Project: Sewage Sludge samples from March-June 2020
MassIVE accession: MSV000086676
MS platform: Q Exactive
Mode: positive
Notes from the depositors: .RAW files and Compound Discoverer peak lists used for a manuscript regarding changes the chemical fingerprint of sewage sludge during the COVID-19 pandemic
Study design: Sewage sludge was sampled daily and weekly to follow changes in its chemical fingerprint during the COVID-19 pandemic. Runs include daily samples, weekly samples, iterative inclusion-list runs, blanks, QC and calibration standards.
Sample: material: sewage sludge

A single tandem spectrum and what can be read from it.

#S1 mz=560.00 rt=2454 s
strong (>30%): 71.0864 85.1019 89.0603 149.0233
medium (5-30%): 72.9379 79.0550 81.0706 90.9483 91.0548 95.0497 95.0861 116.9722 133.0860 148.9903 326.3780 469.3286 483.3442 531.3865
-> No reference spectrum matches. No confident formula. Low-mass fragments fit 133.0860 C6H13O3+, 89.0603 C4H9O2+, 85.1019 C6H13+, 81.0706 C6H9+, 71.0864 C5H11+.
